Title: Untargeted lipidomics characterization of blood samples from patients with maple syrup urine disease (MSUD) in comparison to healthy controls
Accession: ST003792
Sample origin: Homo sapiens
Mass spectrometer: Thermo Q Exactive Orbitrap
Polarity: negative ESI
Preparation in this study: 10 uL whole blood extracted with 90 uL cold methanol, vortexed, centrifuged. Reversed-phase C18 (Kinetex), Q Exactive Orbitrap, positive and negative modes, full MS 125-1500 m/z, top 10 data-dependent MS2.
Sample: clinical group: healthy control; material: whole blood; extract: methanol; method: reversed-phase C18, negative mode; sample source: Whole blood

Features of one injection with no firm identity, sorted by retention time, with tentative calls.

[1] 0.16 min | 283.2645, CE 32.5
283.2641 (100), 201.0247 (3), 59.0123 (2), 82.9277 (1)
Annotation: Ion C18H35O2-, likely [M-H]- of C18H36O2; structure open.

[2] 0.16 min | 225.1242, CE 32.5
225.1243 (100, C11H17N2O3- precursor), 182.1180 (24, C10H16NO2- (HNCO lost)), 154.8620 (4), 141.1198 (4), 107.1339 (3), 123.9776 (3), 82.8973 (3)
Annotation: Ion C11H17N2O3-, likely [M-H]- of C11H18N2O3; structure open. Confidence 0.71.
Candidates for C11H18N2O3 [M-H]-, with the chance of each: pentobarbital, CCCC(C)C1(CC)C(=O)NC(=O)NC1=O (0.18); something else (0.82)

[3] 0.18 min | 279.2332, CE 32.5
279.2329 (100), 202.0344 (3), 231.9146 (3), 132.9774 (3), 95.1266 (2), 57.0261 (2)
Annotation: Best ion formula, uncertain: C18H31O2-.

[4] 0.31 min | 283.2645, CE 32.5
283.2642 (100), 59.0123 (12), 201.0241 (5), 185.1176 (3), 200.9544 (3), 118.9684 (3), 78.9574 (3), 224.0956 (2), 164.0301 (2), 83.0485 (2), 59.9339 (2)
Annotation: Best ion formula, uncertain: C18H35O2-. This scan alone may not settle the call.

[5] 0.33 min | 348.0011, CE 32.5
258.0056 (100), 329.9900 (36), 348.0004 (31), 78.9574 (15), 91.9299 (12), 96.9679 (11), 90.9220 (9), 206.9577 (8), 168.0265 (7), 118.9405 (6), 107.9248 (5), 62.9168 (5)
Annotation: Likely inorganic or metal-containing ion. This scan alone may not settle the call. Confidence 0.78.

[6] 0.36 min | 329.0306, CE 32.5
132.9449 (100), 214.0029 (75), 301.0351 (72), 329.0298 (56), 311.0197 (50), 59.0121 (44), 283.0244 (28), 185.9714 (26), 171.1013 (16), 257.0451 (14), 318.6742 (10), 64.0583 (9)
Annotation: Best ion formula, uncertain: C16H9O8-. This spectrum alone may not be enough to confirm it. Much of the strong signal is not assigned to this ion. The spectrum may be mixed.

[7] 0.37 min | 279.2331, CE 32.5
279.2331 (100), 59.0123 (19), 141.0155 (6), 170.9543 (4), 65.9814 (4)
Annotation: Ion formula C18H31O2-; adduct and structure open.

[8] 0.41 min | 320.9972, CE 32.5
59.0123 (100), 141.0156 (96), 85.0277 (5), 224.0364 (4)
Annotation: Likely salt cluster ion: C8H12O8Na2K-. This scan alone may not settle the call. Confidence 0.95.

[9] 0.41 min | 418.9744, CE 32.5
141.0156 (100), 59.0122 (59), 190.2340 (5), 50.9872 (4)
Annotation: Likely salt cluster ion: C10H15O10Na2K2-. This scan alone may not settle the call. Confidence 0.86.

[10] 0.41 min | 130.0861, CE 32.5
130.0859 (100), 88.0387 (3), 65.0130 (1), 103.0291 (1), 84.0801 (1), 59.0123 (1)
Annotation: Losses from the precursor: C3H6 to 88.0387, CH2O2 to 84.0801.

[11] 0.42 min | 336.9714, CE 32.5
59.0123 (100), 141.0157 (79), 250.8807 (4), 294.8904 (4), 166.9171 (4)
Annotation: Likely salt cluster ion: C8H12O8NaK2-. This scan alone may not settle the call. Confidence 0.81.

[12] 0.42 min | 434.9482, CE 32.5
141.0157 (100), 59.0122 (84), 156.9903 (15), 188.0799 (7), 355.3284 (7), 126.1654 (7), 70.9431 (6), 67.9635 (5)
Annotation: Likely salt cluster ion: C8H15O12PNaK2-. Confidence 0.86.

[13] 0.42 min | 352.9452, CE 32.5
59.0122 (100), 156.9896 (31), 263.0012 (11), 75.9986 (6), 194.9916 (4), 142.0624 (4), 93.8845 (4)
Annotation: Likely salt cluster ion: C6H12O10PK2-. Confidence 0.96.

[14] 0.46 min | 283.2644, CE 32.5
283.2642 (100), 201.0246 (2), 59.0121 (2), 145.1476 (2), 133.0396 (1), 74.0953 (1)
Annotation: Ion C18H35O2-, likely [M-H]- of C18H36O2; structure open.

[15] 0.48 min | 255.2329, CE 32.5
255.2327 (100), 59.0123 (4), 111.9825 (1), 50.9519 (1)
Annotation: Ion C16H31O2-, likely [M-H]- of C16H32O2; structure open.

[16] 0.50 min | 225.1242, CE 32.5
225.1242 (100, C11H17N2O3- precursor), 182.1181 (31, C10H16NO2- (HNCO lost)), 59.0123 (4), 142.9104 (4), 92.0529 (4), 112.0931 (4), 85.0026 (3), 113.9738 (3), 60.8917 (3), 57.9551 (3)
Annotation: Ion C11H17N2O3-, likely [M-H]- of C11H18N2O3; structure open. This scan alone may not settle the call. Confidence 0.73.
Candidates for C11H18N2O3 [M-H]-, with the chance of each: pentobarbital, CCCC(C)C1(CC)C(=O)NC(=O)NC1=O (0.20); something else (0.80)

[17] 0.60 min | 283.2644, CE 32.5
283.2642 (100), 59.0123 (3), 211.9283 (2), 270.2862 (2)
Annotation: Ion C18H35O2-, likely [M-H]- of C18H36O2; structure open.

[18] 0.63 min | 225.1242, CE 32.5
225.1243 (100, C11H17N2O3- precursor), 182.1177 (38, C10H16NO2- (HNCO lost)), 125.0078 (4), 58.0457 (4), 95.0310 (4)
Annotation: Best ion formula, uncertain: C11H17N2O3-. Confidence 0.55.
Candidates for C11H18N2O3 [M-H]-, with the chance of each: pentobarbital, CCCC(C)C1(CC)C(=O)NC(=O)NC1=O (0.32); something else (0.68)

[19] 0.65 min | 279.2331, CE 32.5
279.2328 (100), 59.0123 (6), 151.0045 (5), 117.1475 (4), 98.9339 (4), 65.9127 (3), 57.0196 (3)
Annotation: Best ion formula, uncertain: C18H31O2-.
